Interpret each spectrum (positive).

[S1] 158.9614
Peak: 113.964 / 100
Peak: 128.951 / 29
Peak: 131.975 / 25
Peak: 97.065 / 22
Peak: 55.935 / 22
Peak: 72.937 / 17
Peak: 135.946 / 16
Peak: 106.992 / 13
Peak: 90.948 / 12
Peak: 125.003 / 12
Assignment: Reads as inorganic or metal-containing ion. (p = 0.80). It comes off at 86 s.

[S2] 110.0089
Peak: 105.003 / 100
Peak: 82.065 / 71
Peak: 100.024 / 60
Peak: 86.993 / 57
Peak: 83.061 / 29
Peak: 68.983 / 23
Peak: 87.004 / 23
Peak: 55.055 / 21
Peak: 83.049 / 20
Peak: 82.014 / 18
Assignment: Reads as magnesium adduct ion (MgC3H4NO2+). (p = 0.79). It comes off at 87 s.

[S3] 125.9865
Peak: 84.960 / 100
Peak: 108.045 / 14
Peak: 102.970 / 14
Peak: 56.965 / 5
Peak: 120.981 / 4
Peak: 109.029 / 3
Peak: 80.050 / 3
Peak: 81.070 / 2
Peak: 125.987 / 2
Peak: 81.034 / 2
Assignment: Reads as calcium adduct ion (CaC3H4NO2+). (p = 0.65). It comes off at 87 s.

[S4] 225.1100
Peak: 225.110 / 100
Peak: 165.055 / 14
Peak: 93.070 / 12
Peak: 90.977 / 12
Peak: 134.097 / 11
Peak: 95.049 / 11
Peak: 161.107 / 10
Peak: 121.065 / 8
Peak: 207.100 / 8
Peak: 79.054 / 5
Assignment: Precursor loses H2O to 207.100. Low-mass fragments fit 161.107 C10H13N2+, 134.097 C9H12N+. No confident formula. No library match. It comes off at 89 s.

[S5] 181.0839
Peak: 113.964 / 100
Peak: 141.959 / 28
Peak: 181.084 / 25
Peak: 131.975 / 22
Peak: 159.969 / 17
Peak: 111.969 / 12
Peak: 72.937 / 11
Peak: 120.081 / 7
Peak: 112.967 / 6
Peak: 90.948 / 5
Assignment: The ion is C8H14NaO3+. Another ion of the same compound would help confirm this. Much of the strong signal is not assigned to this ion. It comes off at 92 s.

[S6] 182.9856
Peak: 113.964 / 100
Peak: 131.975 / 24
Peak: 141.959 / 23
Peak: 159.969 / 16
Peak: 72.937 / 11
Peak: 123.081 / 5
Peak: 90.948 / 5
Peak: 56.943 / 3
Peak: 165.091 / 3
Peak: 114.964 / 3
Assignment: Reads as inorganic or metal-containing ion. (p = 0.80). It comes off at 94 s.

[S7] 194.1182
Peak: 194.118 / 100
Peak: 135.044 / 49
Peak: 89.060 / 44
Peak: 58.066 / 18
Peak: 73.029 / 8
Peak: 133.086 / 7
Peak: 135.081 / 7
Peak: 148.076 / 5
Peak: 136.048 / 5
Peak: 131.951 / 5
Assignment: Best ion formula, uncertain: C11H16NO2+. (p = 0.66). It comes off at 95 s.
Annotated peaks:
58.066: C3H8N+ (loss of C8H8O2)
73.029: C3H5O2+ (loss of C8H11N)
135.044: C8H7O2+ (loss of C3H9N)
135.081: C9H11O+ (loss of C2H5NO)
148.076: C9H10NO+ (loss of C2H6O)
194.118: C11H16NO2+ precursor
Candidates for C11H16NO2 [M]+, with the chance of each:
(3-carboxyphenyl)methyl-trimethylazanium, C[N+](C)(C)Cc1cccc(C(=O)O)c1 0.30
(4-carboxyphenyl)methyl-trimethylazanium, C[N+](C)(C)Cc1ccc(C(=O)O)cc1 0.05
other 0.65

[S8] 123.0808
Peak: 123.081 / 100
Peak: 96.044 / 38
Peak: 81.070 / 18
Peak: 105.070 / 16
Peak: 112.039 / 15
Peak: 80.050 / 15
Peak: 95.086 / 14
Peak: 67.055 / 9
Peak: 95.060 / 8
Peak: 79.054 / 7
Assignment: The ion is C8H11O+. Possibly formed in the source. It comes off at 97 s.

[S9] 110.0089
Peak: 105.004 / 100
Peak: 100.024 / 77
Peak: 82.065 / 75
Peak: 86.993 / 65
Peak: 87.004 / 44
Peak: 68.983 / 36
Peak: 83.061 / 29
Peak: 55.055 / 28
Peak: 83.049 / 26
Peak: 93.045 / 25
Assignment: Reads as magnesium adduct ion (MgC3H4NO2+). (p = 0.79). It comes off at 98 s.

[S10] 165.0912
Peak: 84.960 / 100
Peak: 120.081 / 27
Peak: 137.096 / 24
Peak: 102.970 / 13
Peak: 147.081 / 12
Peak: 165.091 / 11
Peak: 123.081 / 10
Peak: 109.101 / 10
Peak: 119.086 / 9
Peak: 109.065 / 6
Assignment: Precursor loses H2O to 147.081, CO to 137.096. Low-mass fragments fit 137.096 C9H13O+, 123.081 C8H11O+, 120.081 C8H10N+, 119.086 C9H11+, 109.101 C8H13+, 109.065 C7H9O+. Possible markers: 120.081 (phenylalanine immonium). No confident formula. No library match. It comes off at 101 s.

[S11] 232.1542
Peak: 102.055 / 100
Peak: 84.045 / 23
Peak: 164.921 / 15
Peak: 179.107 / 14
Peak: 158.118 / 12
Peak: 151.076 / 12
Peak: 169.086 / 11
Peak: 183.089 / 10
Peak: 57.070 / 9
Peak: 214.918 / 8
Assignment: Best ion formula, uncertain: C11H22NO4+. (p = 0.81). It comes off at 104 s.
Annotated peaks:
57.070: C4H9+ (loss of C7H13NO4)
84.045: C4H6NO+ (loss of C7H16O3)
102.055: C4H8NO2+ (loss of C7H14O2)
151.076: C9H11O2+ (loss of C2H11NO2)
158.118: C8H16NO2+ (loss of C3H6O2)
169.086: C9H13O3+ (loss of C2H9NO)
179.107: C11H15O2+ (loss of 2 H2O + NH3)

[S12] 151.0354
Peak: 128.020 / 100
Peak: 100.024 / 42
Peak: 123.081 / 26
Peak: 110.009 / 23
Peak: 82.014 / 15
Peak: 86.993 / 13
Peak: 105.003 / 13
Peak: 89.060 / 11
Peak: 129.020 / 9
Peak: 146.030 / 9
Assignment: Reads as magnesium adduct ion (MgC5H7N2O2+). (p = 0.79). It comes off at 107 s.

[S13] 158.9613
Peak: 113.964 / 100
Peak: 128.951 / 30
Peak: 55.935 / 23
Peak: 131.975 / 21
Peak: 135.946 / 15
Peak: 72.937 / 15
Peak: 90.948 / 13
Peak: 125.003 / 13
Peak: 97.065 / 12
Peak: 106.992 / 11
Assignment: Reads as inorganic or metal-containing ion. (p = 0.80). It comes off at 108 s.

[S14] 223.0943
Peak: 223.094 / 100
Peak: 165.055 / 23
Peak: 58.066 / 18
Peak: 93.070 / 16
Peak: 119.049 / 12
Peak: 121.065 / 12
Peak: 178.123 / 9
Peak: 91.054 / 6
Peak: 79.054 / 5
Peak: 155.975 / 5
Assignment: Ion C10H16NaO4+, likely [M+Na]+ of C10H16O4; structure open. It comes off at 112 s.

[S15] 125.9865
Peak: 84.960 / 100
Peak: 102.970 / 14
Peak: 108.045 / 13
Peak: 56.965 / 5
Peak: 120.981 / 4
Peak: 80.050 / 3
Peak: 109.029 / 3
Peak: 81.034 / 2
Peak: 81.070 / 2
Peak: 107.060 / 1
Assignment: Reads as calcium adduct ion (CaC3H4NO2+). (p = 0.65). It comes off at 112 s.

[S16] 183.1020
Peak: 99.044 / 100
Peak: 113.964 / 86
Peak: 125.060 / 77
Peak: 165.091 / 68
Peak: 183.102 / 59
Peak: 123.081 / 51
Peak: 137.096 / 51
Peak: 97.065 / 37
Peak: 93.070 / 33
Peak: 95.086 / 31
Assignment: Ion C10H15O3+, likely [M+H]+ of C10H14O3; structure open. (p = 0.85). It comes off at 113 s.
Annotated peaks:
93.070: C7H9+ (loss of C3H6O3)
95.086: C7H11+ (loss of C3H4O3)
97.065: C6H9O+ (loss of C4H6O2)
99.044: C5H7O2+ (loss of C5H8O)
123.081: C8H11O+ (loss of C2H4O2)
125.060: C7H9O2+ (loss of C3H6O)
137.096: C9H13O+ (loss of CH2O2)
165.091: C10H13O2+ (loss of H2O)
183.102: C10H15O3+ precursor

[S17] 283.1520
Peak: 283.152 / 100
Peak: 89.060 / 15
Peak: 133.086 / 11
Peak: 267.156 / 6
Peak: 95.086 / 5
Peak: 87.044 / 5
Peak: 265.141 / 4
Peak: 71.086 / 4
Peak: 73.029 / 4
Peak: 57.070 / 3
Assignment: Best ion formula, uncertain: C13H24NaO5+. This spectrum alone may not be enough to confirm it. (p = 0.68). It comes off at 113 s.
Annotated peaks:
57.070: C4H9+
71.086: C5H11+
73.029: C3H5O2+
87.044: C4H7O2+ (loss of C9H17NaO3)
89.060: C4H9O2+ (loss of C9H15NaO3)
95.086: C7H11+ (loss of C6H13NaO5)
133.086: C6H13O3+ (loss of C7H11NaO2)
265.141: C13H22NaO4+ (loss of H2O)
283.152: C13H24NaO5+ precursor

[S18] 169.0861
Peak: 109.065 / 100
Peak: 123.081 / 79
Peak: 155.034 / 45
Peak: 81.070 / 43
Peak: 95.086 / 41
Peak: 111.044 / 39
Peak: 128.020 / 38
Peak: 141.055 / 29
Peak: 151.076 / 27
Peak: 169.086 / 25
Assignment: Ion C9H13O3+, likely [M+H]+ of C9H12O3; structure open. (p = 0.74). It comes off at 114 s.
Annotated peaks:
81.070: C6H9+ (loss of C3H4O3)
95.086: C7H11+ (loss of C2H2O3)
109.065: C7H9O+ (loss of C2H4O2)
111.044: C6H7O2+ (loss of C3H6O)
123.081: C8H11O+ (loss of CH2O2)
141.055: C7H9O3+ (loss of C2H4)
151.076: C9H11O2+ (loss of H2O)
169.086: C9H13O3+ precursor
Candidates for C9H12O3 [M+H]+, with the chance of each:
3-methyl-2-(3-oxobutyl)-2H-furan-5-one, CC(=O)CCC1OC(=O)C=C1C 0.15
CC(=O)CCC1=C(C)COC1=O (in silico) 0.08
3,5-dimethyl-5-(2-oxopropyl)furan-2-one, CC(=O)CC1(C)C=C(C)C(=O)O1 0.05
2-(3-oxobutyl)cyclopentane-1,3-dione, CC(=O)CCC1C(=O)CCC1=O 0.03
other 0.69

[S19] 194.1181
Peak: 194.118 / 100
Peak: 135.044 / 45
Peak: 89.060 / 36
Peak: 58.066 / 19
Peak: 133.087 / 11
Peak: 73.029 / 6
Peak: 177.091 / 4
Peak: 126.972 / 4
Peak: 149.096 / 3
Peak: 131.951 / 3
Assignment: Best ion formula, uncertain: C11H16NO2+. (p = 0.66). It comes off at 117 s.
Annotated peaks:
58.066: C3H8N+ (loss of C8H8O2)
73.029: C3H5O2+ (loss of C8H11N)
135.044: C8H7O2+ (loss of C3H9N)
149.096: C10H13O+ (loss of CH3NO)
177.091: C11H13O2+ (loss of NH3)
194.118: C11H16NO2+ precursor
Candidates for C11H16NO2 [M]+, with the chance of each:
(3-carboxyphenyl)methyl-trimethylazanium, C[N+](C)(C)Cc1cccc(C(=O)O)c1 0.30
(4-carboxyphenyl)methyl-trimethylazanium, C[N+](C)(C)Cc1ccc(C(=O)O)cc1 0.05
other 0.65

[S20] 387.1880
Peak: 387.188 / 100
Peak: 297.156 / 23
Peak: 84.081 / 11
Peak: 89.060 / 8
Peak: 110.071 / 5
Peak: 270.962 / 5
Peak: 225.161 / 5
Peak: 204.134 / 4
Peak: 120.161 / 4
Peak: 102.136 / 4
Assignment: Best ion formula, uncertain: C16H27N4O7+. This scan alone may not settle the call. (p = 0.81). It comes off at 119 s.
Annotated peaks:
84.081: C5H10N+
89.060: C4H9O2+
110.071: C5H8N3+
204.134: C8H18N3O3+ (loss of C8H9NO4)
225.161: C12H21N2O2+ (loss of C4H6N2O5)
297.156: C13H21N4O4+ (loss of C3H6O3)
387.188: C16H27N4O7+ precursor

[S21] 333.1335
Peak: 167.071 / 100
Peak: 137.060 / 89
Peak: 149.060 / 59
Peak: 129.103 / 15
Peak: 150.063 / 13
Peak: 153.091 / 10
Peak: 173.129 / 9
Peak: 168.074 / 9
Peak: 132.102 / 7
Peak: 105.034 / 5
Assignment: The ion at 167.071 would be the monomer if this is a proton-bound dimer. Low-mass fragments fit 173.129 C8H17N2O2+, 153.091 C9H13O2+, 132.102 C6H14NO2+, 129.103 C6H13N2O+. Formula candidates: C10H27N2O6P2+ (85% of fragment height). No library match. It comes off at 122 s.

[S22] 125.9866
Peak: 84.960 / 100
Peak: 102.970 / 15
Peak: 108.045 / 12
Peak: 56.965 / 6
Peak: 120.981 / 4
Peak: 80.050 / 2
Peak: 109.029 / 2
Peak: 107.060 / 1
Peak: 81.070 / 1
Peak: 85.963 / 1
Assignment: Reads as calcium adduct ion (CaC3H4NO2+). (p = 0.65). It comes off at 123 s.

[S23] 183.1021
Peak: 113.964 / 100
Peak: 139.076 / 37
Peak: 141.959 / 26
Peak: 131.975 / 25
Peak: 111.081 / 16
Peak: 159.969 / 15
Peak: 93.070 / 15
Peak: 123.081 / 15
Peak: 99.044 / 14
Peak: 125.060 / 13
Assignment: Ion C10H15O3+, likely [M+H]+ of C10H14O3; structure open. Much of the strong signal is not assigned to this ion. It comes off at 124 s.

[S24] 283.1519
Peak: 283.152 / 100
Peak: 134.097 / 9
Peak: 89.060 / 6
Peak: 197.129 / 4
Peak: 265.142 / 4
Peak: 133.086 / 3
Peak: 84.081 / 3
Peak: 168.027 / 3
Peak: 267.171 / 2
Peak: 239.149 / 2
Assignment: Precursor loses H2O to 265.142. Low-mass fragments fit 134.097 C9H12N+, 133.086 C6H13O3+, 89.060 C4H9O2+, 84.081 C5H10N+. Possible markers: 133.086 (polyethylene glycol unit), 89.060 (polyethylene glycol unit), 84.081 (lysine or pipecolate immonium). No confident formula. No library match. It comes off at 126 s.

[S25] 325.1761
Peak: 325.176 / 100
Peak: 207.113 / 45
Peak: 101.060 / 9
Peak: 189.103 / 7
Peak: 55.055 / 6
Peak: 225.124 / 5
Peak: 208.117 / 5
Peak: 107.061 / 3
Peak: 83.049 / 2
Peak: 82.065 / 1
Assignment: Best ion formula, uncertain: C16H25N2O5+. This scan alone may not settle the call. (p = 0.80). It comes off at 126 s.
Annotated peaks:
55.055: C4H7+
83.049: C5H7O+
101.060: C5H9O2+
107.061: C6H7N2+
189.103: C11H13N2O+ (loss of C5H12O4)
207.113: C11H15N2O2+ (loss of C5H10O3)
225.124: C11H17N2O3+ (loss of C5H8O2)
325.176: C16H25N2O5+ precursor

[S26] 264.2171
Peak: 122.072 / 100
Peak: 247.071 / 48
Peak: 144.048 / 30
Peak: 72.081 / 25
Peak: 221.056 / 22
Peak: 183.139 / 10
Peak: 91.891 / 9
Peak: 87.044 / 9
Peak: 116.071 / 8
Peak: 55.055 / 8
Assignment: Best ion formula, uncertain: C13H30NO4+. This scan alone may not settle the call. It comes off at 127 s.

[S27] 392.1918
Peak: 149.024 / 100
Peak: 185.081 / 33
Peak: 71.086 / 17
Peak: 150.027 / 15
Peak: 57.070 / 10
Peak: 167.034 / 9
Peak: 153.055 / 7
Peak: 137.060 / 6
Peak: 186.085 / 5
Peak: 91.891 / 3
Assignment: Best ion formula, uncertain: C17H30NO9+. (p = 0.60). It comes off at 128 s.
Annotated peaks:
57.070: C4H9+
71.086: C5H11+
137.060: C8H9O2+
149.024: C8H5O3+
153.055: C8H9O3+
167.034: C8H7O4+
185.081: C9H13O4+

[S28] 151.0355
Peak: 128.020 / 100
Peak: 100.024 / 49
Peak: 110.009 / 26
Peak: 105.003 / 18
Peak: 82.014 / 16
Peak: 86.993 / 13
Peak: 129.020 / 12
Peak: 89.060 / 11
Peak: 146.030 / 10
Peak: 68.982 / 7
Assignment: Reads as magnesium adduct ion (MgC5H7N2O2+). (p = 0.79). It comes off at 132 s.

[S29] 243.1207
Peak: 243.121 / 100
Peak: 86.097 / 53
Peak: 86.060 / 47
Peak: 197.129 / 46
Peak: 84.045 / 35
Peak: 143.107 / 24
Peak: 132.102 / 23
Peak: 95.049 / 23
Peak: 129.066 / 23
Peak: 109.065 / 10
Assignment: Low-mass fragments fit 143.107 C8H15O2+, 132.102 C6H14NO2+, 86.097 C5H12N+, 86.060 C4H8NO+, 84.045 C4H6NO+. Possible markers: 86.097 (leucine or isoleucine immonium), 84.045 (glutamate or glutamine fragment). No confident formula. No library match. It comes off at 133 s.

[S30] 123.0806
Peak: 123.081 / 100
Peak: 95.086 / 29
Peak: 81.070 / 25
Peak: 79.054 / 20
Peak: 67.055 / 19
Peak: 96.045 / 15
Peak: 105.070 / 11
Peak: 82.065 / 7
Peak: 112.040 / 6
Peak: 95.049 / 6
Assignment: Ion C8H11O+, likely [M+H]+ of C8H10O; structure open. (p = 0.81). It comes off at 134 s.
Annotated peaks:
67.055: C5H7+ (loss of C3H4O)
79.054: C6H7+ (loss of C2H4O)
81.070: C6H9+ (loss of C2H2O)
95.049: C6H7O+ (loss of C2H4)
95.086: C7H11+ (loss of CO)
105.070: C8H9+ (loss of H2O)
123.081: C8H11O+ precursor

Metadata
Organism or sample type: Homo sapiens
Instrument: Q Exactive
Study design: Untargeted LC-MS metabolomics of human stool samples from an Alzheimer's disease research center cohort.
Material: stool
Title: U19 Stanford ADRC Samples
